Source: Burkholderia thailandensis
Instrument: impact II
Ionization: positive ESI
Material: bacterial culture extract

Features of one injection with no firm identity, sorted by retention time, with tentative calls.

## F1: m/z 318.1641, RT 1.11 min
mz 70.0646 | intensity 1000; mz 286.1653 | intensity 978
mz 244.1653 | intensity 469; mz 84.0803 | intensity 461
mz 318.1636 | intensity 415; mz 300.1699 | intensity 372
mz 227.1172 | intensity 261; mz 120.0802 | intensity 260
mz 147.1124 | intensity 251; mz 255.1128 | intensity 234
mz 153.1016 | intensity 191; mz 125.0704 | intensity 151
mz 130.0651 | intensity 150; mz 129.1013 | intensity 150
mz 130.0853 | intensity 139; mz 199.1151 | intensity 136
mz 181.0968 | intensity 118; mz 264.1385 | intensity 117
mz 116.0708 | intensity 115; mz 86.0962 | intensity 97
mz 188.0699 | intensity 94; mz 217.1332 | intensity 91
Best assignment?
By mass alone: 153.1016 C8H13N2O+, 147.1124 C6H15N2O2+, 130.0853 C6H12NO2+, 130.0651 C9H8N+, 129.1013 C6H13N2O+, 125.0704 C6H9N2O+, 120.0802 C8H10N+, 86.0962 C5H12N+, 84.0803 C5H10N+, 70.0646 C4H8N+. Often a marker: 130.0651 (indole methylene), 120.0802 (phenylalanine immonium), 84.0803 (lysine or pipecolate immonium); isomers are possible.

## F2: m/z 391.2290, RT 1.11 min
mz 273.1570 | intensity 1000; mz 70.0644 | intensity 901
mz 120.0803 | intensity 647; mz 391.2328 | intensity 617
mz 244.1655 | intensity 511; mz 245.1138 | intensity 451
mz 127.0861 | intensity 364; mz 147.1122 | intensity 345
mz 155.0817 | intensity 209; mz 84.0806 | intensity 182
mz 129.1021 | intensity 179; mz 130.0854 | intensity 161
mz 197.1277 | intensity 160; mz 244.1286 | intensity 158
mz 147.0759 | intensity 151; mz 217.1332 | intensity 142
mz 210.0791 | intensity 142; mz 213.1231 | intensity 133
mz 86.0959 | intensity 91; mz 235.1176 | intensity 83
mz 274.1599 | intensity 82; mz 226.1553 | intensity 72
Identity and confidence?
By mass alone: 147.1122 C6H15N2O2+, 147.0759 C5H11N2O3+, 130.0854 C6H12NO2+, 129.1021 C6H13N2O+, 127.0861 C6H11N2O+, 120.0803 C8H10N+, 86.0959 C5H12N+, 84.0806 C5H10N+, 70.0644 C4H8N+. Often a marker: 120.0803 (phenylalanine immonium), 84.0806 (lysine or pipecolate immonium), 70.0644 (proline immonium); isomers are possible. Formula candidates: C15H31N6O6+, score 0.28.

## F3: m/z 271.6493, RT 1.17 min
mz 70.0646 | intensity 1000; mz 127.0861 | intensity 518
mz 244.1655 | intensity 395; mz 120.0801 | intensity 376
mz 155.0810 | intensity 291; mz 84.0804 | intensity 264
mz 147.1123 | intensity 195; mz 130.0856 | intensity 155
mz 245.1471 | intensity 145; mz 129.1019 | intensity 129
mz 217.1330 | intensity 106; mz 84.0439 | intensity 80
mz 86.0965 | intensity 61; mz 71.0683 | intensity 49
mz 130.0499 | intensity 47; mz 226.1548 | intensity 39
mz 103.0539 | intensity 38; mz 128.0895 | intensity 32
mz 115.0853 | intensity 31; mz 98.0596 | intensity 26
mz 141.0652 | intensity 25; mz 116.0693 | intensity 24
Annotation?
By mass alone: 70.0646 C4H8N+. Often a marker: 70.0646 (proline immonium); isomers are possible.

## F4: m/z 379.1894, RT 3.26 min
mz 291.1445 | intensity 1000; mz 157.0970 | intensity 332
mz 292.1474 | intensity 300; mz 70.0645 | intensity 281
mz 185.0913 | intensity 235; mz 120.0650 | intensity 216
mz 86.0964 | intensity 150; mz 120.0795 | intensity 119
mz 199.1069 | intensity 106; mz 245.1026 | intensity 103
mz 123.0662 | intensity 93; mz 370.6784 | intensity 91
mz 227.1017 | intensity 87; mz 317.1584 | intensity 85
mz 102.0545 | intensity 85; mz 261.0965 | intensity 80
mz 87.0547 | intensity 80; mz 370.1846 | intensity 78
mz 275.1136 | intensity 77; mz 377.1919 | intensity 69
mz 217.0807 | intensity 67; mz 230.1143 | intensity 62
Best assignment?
By mass alone: 157.0970 C7H13N2O2+, 123.0662 C5H7N4+, 120.0650 C4H10NO3+, 102.0545 C4H8NO2+, 87.0547 C3H7N2O+, 86.0964 C5H12N+, 70.0645 C4H8N+. Often a marker: 86.0964 (leucine or isoleucine immonium), 70.0645 (proline immonium); isomers are possible.

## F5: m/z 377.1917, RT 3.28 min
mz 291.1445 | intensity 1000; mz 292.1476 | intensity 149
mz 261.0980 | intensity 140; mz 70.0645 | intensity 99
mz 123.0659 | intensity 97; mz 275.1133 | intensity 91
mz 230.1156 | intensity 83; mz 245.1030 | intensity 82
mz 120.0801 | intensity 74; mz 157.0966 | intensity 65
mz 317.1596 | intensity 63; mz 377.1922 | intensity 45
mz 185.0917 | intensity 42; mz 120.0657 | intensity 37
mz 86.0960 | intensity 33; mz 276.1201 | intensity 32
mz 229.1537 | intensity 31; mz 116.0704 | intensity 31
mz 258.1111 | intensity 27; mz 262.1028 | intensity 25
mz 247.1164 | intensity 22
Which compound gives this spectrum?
By mass alone: 157.0966 C7H13N2O2+, 123.0659 C5H7N4+, 120.0801 C8H10N+, 70.0645 C4H8N+. Formula candidates: C17H25N6O4+, score 0.15.

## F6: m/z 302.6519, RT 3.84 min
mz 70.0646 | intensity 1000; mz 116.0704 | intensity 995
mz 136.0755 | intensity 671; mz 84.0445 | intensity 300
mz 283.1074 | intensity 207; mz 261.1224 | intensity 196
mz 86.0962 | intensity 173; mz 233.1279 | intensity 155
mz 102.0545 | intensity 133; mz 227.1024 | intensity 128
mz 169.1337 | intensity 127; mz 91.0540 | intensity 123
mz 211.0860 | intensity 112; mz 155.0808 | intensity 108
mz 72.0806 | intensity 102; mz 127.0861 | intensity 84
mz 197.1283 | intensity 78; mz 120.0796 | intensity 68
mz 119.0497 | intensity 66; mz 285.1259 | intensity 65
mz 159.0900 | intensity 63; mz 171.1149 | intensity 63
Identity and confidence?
By mass alone: 102.0545 C4H8NO2+, 91.0540 C7H7+, 86.0962 C5H12N+, 84.0445 C4H6NO+, 72.0806 C4H10N+, 70.0646 C4H8N+. Often a marker: 86.0962 (leucine or isoleucine immonium), 84.0445 (glutamate or glutamine fragment), 70.0646 (proline immonium); isomers are possible.

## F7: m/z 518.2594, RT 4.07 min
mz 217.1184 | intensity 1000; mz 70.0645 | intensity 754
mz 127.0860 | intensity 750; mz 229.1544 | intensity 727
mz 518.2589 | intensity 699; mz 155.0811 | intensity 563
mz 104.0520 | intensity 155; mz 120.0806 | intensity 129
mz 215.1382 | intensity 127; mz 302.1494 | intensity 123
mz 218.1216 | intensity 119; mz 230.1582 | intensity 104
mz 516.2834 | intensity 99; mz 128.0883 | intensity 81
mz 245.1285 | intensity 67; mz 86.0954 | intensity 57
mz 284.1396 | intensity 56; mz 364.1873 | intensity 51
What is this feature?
Likely formula C25H35N5O7 ([M+H]+, ion C25H36N5O7+).
Assigned peaks: 518.2589 C25H36N5O7+ precursor; 302.1494 C16H20N3O3+; 229.1544 C11H21N2O3+; 215.1382 C10H19N2O3+; 155.0811 C7H11N2O2+; 127.0860 C6H11N2O+; 120.0806 C8H10N+; 86.0954 C5H12N+; 70.0645 C4H8N+
Possible structures for C25H35N5O7 [M+H]+ (probability): CC(O)C(NC(=O)C1CCCN1C(=O)C(Cc1ccccc1)NC(=O)C1CCCN1C(=O)CN)C(=O)O (in silico) (19%); CC(O)C(NC(=O)C(Cc1ccccc1)NC(=O)C1CCCN1C(=O)CN)C(=O)N1CCCC1C(=O)O (in silico) (3%); something else (78%)

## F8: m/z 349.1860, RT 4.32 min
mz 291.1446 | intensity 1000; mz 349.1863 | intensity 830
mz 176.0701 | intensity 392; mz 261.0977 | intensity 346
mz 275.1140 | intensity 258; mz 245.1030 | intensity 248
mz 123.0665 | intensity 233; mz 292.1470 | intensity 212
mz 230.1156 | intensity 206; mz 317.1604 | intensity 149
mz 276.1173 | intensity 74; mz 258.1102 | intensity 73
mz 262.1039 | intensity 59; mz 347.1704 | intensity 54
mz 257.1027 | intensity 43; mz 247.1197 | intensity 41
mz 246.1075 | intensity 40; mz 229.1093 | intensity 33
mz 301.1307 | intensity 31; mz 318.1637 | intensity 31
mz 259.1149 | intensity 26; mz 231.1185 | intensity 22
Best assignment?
Likely formula C17H24N4O4 ([M+H]+, ion C17H25N4O4+).
Assigned peaks: 349.1863 C17H25N4O4+ precursor; 317.1604 C16H21N4O3+ (CH4O lost); 291.1446 C14H19N4O3+ (C3H6O lost); 275.1140 C15H17NO4+•; 261.0977 C12H13N4O3+ (C5H12O lost); 245.1030 C12H13N4O2+ (C5H12O2 lost); 176.0701 C10H10NO2+ (C7H15N3O2 lost); 123.0665 C5H7N4+
Possible structures for C17H24N4O4 [M+H]+ (probability): COCCCOc1c(OC)cc(Cc2cnc(N)nc2N)cc1OC (in silico) (19%); COCCOc1ccc(Cc2cnc(N)nc2N)cc1OCCOC (5%); something else (76%)

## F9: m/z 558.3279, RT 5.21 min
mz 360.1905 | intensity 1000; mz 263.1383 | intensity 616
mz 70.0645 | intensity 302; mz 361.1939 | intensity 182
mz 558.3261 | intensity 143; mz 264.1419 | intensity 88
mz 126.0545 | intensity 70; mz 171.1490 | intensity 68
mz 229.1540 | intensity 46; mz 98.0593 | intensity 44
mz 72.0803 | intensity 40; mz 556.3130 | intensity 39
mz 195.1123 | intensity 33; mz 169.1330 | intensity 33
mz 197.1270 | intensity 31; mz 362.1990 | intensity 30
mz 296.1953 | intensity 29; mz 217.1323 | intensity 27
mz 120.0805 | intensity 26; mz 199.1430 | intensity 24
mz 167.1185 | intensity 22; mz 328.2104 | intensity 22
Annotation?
[M+H]+ of C29H43N5O6; a weak lead is CC(C)C(N)C(=O)NC(C(=O)N1CCCC1C(=O)N1CCCC1C(=O)NC(Cc1ccccc1)C(=O)O)C(C)C or something close to it. Likely class: Polypeptides.
Assigned peaks: 558.3261 C29H44N5O6+ precursor; 360.1905 C19H26N3O4+ (C10H18N2O2 lost); 263.1383 C14H19N2O3+; 229.1540 C11H21N2O3+; 171.1490 C9H19N2O+; 126.0545 C6H8NO2+; 98.0593 C5H8NO+; 72.0803 C4H10N+; 70.0645 C4H8N+
Possible structures for C29H43N5O6 [M+H]+ (probability): CC(C)C(N)C(=O)NC(C(=O)N1CCCC1C(=O)N1CCCC1C(=O)NC(Cc1ccccc1)C(=O)O)C(C)C (46%); something else (54%)

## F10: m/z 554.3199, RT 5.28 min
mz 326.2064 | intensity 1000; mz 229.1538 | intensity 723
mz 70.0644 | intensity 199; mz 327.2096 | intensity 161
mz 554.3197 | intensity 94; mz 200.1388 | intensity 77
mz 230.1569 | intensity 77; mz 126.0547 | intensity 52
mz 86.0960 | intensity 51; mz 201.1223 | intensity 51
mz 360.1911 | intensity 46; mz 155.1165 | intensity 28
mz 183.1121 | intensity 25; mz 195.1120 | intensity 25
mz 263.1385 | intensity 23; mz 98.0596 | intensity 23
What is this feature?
By mass alone: 126.0547 C6H8NO2+, 86.0960 C5H12N+, 70.0644 C4H8N+. Often a marker: 70.0644 (proline immonium); isomers are possible. Formula candidates: C31H44N3O6+, score 0.30.

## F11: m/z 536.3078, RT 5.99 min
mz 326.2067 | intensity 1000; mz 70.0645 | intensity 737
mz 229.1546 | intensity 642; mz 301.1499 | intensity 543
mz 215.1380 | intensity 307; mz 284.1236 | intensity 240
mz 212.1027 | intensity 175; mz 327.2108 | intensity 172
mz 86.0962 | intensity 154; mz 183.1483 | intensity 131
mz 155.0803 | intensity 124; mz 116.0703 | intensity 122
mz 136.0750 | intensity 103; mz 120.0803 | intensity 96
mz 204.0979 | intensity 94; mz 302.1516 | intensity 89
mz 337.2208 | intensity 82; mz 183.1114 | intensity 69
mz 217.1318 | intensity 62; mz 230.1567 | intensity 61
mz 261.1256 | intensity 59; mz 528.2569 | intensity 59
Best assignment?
Tentative composition C26H42N5O7+.
Assigned peaks: 326.2067 C16H28N3O4+; 301.1499 C12H21N4O5+; 284.1236 C12H18N3O5+; 261.1256 C19H17O+; 229.1546 C11H21N2O3+; 217.1318 C13H17N2O+; 215.1380 C10H19N2O3+; 212.1027 C9H14N3O3+; 183.1483 C10H19N2O+; 183.1114 C9H15N2O2+; 155.0803 C7H11N2O2+; 136.0750 C8H10NO+; 120.0803 C8H10N+; 116.0703 C5H10NO2+; 86.0962 C5H12N+; 70.0645 C4H8N+

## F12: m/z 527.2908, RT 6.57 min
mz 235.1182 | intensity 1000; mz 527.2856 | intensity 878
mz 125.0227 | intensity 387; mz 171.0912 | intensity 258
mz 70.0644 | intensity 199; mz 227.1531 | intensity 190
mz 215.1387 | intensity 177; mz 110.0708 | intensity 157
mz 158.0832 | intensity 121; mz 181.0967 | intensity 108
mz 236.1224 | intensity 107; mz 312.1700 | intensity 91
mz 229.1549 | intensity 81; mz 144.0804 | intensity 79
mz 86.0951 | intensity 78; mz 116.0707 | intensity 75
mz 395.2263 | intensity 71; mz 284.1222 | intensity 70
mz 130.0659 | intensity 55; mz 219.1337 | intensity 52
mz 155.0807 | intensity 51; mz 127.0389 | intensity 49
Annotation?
By mass alone: 171.0912 C11H11N2+, 155.0807 C7H11N2O2+, 144.0804 C10H10N+, 125.0227 C6H5O3+, 110.0708 C5H8N3+, 70.0644 C4H8N+. Often a marker: 110.0708 (histidine immonium), 70.0644 (proline immonium); isomers are possible.

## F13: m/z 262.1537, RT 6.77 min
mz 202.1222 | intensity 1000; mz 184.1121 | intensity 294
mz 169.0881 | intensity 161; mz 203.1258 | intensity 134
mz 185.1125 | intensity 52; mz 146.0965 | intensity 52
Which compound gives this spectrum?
Formula candidates: C14H20N3O2+, score 0.22.

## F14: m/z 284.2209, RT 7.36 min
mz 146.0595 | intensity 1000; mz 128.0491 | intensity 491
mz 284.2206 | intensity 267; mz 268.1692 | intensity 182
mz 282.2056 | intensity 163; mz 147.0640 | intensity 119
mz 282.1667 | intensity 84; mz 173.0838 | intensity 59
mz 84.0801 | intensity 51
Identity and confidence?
Tentative composition C16H30NO3+. Another ion of the same compound would help confirm this.

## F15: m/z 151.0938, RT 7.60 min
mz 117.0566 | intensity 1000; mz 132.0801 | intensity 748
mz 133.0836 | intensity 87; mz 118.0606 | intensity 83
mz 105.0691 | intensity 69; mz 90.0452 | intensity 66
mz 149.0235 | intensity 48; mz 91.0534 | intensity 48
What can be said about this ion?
Tentative composition C9H12NO+. The selected precursor is its M+1 isotope peak.

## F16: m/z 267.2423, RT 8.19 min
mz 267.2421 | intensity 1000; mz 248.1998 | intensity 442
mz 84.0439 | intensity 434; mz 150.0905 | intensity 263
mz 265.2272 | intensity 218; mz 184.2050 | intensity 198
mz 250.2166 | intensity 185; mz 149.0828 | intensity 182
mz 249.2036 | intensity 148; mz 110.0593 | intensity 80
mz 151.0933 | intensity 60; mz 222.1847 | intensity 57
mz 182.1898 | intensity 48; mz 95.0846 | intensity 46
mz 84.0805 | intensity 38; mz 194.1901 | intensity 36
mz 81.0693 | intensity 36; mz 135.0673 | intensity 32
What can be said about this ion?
Mass differences fit NH3 to 250.2166, C2H7N to 222.1847. Formula candidates: C16H31N2O+, score 0.81. If C16H31N2O+: fragment formulas: 222.1847 C14H24NO+, 194.1901 C13H24N+, 184.2050 C12H26N+, 182.1898 C12H24N+, 110.0593 C6H8NO+, 95.0846 C7H11+, 84.0805 C5H10N+, 84.0439 C4H6NO+, 81.0693 C6H9+.

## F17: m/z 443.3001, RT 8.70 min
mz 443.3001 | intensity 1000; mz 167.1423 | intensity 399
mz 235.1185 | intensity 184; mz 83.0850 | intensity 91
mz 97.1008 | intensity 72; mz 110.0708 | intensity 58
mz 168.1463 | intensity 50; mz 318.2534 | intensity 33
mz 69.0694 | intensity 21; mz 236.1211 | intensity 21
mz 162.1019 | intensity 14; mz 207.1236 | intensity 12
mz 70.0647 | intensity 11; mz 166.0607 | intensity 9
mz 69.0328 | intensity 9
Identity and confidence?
Tentative composition C25H39N4O3+.
Assigned peaks: 443.3001 C25H39N4O3+ precursor; 318.2534 C19H32N3O+ (C6H7NO2 lost); 235.1185 C11H15N4O2+; 167.1423 C11H19O+; 110.0708 C5H8N3+; 97.1008 C7H13+; 83.0850 C6H11+; 69.0694 C5H9+

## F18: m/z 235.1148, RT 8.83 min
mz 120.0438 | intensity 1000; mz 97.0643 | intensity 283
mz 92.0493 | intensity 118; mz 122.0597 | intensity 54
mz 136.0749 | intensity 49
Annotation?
Likely formula C13H15NO3 ([M+H]+, ion C13H16NO3+). Likely class: Benzene and substituted derivatives. The selected precursor is its M+1 isotope peak.

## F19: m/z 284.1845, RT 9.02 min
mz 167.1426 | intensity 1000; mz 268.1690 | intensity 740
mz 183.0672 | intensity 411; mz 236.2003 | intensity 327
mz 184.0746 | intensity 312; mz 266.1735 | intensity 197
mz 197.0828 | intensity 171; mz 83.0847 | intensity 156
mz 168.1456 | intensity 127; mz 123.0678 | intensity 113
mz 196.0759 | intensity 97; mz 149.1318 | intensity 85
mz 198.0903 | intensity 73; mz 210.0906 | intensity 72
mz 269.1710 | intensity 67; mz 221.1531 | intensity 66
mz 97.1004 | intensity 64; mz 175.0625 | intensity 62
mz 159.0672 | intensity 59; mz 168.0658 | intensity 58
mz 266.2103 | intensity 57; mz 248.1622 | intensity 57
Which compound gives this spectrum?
Mass differences fit H2O to 266.1735. By mass alone: 167.1426 C11H19O+, 149.1318 C11H17+, 97.1004 C7H13+, 83.0847 C6H11+.

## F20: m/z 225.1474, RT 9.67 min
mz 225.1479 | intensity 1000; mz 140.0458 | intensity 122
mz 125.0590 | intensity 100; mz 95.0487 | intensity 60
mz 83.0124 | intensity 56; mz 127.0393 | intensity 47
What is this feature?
Likely formula C13H20O3 ([M+H]+, ion C13H21O3+).
Assigned peaks: 225.1479 C13H21O3+ precursor; 140.0458 C7H8O3+•; 127.0393 C6H7O3+ (C7H14 lost); 125.0590 C7H9O2+ (C6H12O lost); 95.0487 C6H7O+ (C7H14O2 lost); 83.0124 C4H3O2+ (C9H18O lost)
Possible structures for C13H20O3 [M+H]+ (probability): 5-hexyl-4-methoxy-6-methylpyran-2-one, CCCCCCc1c(OC)cc(=O)oc1C (10%); CCCCCCc1oc(=O)cc(OC)c1C (in silico) (5%); something else (85%)

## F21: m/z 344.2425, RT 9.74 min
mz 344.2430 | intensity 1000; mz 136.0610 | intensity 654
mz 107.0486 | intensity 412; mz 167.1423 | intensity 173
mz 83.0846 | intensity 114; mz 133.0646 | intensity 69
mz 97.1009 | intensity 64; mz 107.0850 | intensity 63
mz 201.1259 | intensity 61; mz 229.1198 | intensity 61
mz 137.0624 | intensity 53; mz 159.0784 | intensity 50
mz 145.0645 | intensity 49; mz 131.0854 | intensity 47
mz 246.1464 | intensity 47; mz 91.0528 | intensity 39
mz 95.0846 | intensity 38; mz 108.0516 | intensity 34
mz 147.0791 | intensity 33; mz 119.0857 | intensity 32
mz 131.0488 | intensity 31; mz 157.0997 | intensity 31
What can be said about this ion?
By mass alone: 167.1423 C11H19O+, 136.0610 C5H6N5+, 131.0854 C10H11+, 107.0850 C8H11+, 107.0486 C7H7O+, 97.1009 C7H13+, 95.0846 C7H11+, 83.0846 C6H11+. Often a marker: 136.0610 (protonated adenine); isomers are possible.

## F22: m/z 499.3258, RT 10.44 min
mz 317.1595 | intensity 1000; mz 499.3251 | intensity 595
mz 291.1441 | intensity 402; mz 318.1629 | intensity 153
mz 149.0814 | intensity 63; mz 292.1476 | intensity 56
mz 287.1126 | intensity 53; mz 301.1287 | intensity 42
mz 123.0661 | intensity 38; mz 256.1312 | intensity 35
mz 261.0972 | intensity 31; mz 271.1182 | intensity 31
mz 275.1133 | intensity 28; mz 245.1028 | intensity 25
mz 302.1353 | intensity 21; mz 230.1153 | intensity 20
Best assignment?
By mass alone: 149.0814 C7H9N4+. Formula candidates: C28H43N4O4+, score 0.09.
